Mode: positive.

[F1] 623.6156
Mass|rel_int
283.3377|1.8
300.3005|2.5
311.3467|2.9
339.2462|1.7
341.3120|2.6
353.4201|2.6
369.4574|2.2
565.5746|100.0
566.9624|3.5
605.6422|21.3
Likely inorganic or metal-containing ion. This scan alone may not settle the call. It comes off at 59.8 min.

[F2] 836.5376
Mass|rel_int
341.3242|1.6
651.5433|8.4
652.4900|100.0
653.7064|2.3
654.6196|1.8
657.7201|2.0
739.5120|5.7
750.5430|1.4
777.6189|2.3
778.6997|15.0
Likely the lipid PS 40:6 (C46H78NO10P, [M+H]+). This scan alone may not settle the call. It comes off at 60.7 min.
Peak assignments: m/z 651.5433 C40H76O4P+

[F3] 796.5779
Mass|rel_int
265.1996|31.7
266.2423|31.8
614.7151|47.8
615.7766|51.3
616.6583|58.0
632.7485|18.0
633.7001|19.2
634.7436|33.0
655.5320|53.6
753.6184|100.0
Best ion formula, uncertain: C43H84NNaO8P+. This scan alone may not settle the call. Some main peaks are unassigned, so the spectrum may be mixed. It comes off at 60.8 min.

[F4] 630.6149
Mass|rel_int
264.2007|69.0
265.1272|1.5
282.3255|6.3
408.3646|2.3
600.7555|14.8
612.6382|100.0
Composition C42H80NO2+; not identified further. This scan alone may not settle the call. Some main peaks are unassigned, so the spectrum may be mixed. It comes off at 60.8 min.

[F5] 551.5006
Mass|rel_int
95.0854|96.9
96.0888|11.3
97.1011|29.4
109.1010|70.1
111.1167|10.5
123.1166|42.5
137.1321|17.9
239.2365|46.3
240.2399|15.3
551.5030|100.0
Composition C35H67O4+; not identified further. Class: Glycerolipids. It comes off at 60.6 min.
Peak assignments: m/z 95.0854 C7H11+; m/z 97.1011 C7H13+; m/z 109.1010 C8H13+; m/z 111.1167 C8H15+; m/z 123.1166 C9H15+; m/z 137.1321 C10H17+; m/z 239.2365 C16H31O+; m/z 551.5030 precursor

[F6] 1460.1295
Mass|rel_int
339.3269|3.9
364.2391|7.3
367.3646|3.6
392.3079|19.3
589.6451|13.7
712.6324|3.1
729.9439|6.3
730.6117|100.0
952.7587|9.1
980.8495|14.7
Best ion formula, uncertain: C82H161N2O14P2+. Another ion of the same compound would help confirm this. Some main peaks are unassigned, so the spectrum may be mixed. It comes off at 59.7 min.

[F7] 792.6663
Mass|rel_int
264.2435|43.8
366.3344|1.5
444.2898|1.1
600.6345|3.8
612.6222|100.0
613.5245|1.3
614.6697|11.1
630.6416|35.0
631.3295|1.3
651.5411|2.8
Composition C48H90NO7+; not identified further. This scan alone may not settle the call. It comes off at 60.8 min.

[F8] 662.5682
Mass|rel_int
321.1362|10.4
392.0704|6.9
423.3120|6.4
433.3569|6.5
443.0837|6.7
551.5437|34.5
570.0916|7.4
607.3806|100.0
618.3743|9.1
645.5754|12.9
Best ion formula, uncertain: C41H76NO5+. This scan alone may not settle the call. It comes off at 60.6 min.

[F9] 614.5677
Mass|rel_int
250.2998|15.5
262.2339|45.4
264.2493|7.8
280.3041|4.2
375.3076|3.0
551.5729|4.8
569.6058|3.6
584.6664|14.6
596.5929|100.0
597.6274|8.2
Best ion formula, uncertain: C37H76NO5+. This scan alone may not settle the call. It comes off at 60.6 min.

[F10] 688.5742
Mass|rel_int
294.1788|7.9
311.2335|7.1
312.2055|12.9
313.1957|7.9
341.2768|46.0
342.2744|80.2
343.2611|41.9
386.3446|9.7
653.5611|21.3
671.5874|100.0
Best ion formula, uncertain: C43H76NO5+. The selected precursor is its M+2 isotope peak. It comes off at 60.8 min.

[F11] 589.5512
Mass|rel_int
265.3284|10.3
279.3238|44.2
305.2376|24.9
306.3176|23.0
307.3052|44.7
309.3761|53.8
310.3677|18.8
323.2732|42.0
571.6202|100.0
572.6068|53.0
Best ion formula, uncertain: C39H73O3+. This scan alone may not settle the call. It comes off at 59.8 min.

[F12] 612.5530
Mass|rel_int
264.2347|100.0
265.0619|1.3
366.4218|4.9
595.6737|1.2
Best ion formula, uncertain: C37H74NO5+. It comes off at 60.8 min.

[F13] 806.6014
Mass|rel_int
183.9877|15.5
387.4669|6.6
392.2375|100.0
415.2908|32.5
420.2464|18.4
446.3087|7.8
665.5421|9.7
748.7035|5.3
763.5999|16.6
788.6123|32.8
A weak lead: PE 42:4, C47H86NO8P, [M+H-H2O]+. It comes off at 60.6 min.
Peak assignments: m/z 392.2375 C29H30N+; m/z 763.5999 C46H84O6P+

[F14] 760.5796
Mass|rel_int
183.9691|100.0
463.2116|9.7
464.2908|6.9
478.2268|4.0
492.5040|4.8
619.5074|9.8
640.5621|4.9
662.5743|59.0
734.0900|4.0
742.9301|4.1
Best ion formula, uncertain: C42H83NO8P+. This scan alone may not settle the call. Some main peaks are unassigned, so the spectrum may be mixed. It comes off at 60.4 min.

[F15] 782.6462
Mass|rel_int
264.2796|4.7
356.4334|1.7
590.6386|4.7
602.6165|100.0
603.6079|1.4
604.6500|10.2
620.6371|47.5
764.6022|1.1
Composition C46H88NO8+; not identified further. This scan alone may not settle the call. It comes off at 60.2 min.

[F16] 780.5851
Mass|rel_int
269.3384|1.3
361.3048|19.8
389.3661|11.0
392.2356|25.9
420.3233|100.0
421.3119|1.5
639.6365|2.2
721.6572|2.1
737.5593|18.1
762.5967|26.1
Best ion formula, uncertain: C45H83NO7P+. It comes off at 60.6 min.
Peak assignments: m/z 389.3661 C26H47NO+•

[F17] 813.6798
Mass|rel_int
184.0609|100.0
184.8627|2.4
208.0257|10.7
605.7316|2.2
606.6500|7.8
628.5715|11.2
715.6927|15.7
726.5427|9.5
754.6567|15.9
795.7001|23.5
Best ion formula, uncertain: C47H94N2O6P+. This scan alone may not settle the call. It comes off at 60.7 min.

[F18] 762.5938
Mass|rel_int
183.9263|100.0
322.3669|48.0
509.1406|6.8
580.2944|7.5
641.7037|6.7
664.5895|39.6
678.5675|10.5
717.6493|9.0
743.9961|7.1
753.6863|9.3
Best ion formula, uncertain: C42H85NO8P+. This scan alone may not settle the call. It comes off at 60.5 min.

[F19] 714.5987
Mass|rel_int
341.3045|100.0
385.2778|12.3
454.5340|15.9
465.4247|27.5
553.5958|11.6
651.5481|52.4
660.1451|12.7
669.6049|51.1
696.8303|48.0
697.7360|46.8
Best ion formula, uncertain: C45H80NO5+. It comes off at 60.8 min.

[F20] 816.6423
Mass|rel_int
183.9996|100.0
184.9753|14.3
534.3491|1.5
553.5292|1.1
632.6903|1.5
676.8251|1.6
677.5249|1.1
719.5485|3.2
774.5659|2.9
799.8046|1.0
Best ion formula, uncertain: C46H91NO8P+. It comes off at 60.6 min.
Peak assignments: m/z 183.9996 C3H7NO6P+

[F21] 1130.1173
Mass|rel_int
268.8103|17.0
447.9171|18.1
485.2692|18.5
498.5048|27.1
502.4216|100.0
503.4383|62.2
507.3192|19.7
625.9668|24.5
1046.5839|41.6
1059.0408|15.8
Composition C72H145N4O4+; not identified further. Another ion of the same compound would help confirm this. It comes off at 59.9 min.

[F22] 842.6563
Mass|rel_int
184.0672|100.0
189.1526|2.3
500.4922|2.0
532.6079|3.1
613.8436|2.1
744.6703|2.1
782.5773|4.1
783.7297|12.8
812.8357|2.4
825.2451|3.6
Best ion formula, uncertain: C48H93NO8P+. Some main peaks are unassigned, so the spectrum may be mixed. It comes off at 59.9 min.

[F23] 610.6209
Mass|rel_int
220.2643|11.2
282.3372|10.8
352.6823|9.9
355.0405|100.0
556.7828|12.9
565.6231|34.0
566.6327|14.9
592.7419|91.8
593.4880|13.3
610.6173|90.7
Likely siloxane background ion. This scan alone may not settle the call. It comes off at 59.9 min.

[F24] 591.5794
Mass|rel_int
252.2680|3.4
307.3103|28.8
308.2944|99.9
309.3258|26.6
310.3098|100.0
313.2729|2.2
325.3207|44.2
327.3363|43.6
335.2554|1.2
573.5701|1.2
Tentatively N-[2-[[(Z)-octadec-9-enoyl]amino]ethyl]octadecanamide, CCCCCCCCC=CCCCCCCCC(=O)NCCNC(=O)CCCCCCCCCCCCCCCCC or a related isomer (C38H74N2O2, [M+H]+). Class: Fatty Acyls. It comes off at 60.5 min.
Peak assignments: m/z 307.3103 C20H39N2+; m/z 308.2944 C20H38NO+; m/z 309.3258 C20H41N2+; m/z 310.3098 C20H40NO+; m/z 325.3207 C20H41N2O+; m/z 327.3363 C20H43N2O+
Candidates for C38H74N2O2 [M+H]+, with the chance of each: N-[2-[[(Z)-octadec-9-enoyl]amino]ethyl]octadecanamide, CCCCCCCCC=CCCCCCCCC(=O)NCCNC(=O)CCCCCCCCCCCCCCCCC, p=0.64; other, p=0.36

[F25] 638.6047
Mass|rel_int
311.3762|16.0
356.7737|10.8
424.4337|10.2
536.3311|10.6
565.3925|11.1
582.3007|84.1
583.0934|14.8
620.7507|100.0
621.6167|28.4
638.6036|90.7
Best ion formula, uncertain: C40H80NO4+. Some main peaks are unassigned, so the spectrum may be mixed. It comes off at 60.3 min.

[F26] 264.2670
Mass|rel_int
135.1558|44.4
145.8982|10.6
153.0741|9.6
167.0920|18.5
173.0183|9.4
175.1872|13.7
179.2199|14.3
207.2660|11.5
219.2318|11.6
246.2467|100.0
Best ion formula, uncertain: C18H34N+. Another ion of the same compound would help confirm this. It comes off at 60.2 min.

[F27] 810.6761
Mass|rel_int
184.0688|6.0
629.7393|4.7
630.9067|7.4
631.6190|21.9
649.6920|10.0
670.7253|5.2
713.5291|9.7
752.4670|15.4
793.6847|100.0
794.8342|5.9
Best ion formula, uncertain: C48H92NO8+. It comes off at 60.8 min.

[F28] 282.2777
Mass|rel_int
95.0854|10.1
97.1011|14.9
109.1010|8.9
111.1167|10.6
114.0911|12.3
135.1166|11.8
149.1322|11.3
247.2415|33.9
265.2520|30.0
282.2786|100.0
A weak lead: FA 18:1 amide, C18H35NO, [M+H]+. It comes off at 60.4 min.
Peak assignments: m/z 95.0854 C7H11+; m/z 97.1011 C7H13+; m/z 109.1010 C8H13+; m/z 111.1167 C8H15+; m/z 114.0911 C6H12NO+; m/z 135.1166 C10H15+; m/z 149.1322 C11H17+; m/z 247.2415 C18H31+; m/z 265.2520 C18H33O+; m/z 282.2786 precursor

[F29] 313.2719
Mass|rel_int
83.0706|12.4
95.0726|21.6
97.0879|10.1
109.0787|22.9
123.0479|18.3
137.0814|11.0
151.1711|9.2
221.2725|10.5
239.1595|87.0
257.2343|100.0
Composition C19H37O3+; not identified further. This scan alone may not settle the call. Some main peaks are unassigned, so the spectrum may be mixed. It comes off at 60.6 min.

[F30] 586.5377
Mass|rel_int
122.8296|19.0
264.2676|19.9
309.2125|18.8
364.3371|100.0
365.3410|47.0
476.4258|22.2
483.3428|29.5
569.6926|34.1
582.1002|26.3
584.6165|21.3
Composition C35H72NO5+; not identified further. This scan alone may not settle the call. It comes off at 60.5 min.

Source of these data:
Organism or sample type: Mus musculus
MS platform: LTQ Orbitrap Velos
Sample: material: brain cortex; strain: C57BL/6J; extract: MPLEx chloroform/methanol, lipid phase; treatment: wild-type West Nile virus; time: 6 days; method: LC-MS/MS lipidomics, positive mode, C18 150 mm
Data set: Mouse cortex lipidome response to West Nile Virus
Keywords: omics, lipidomics, WNV
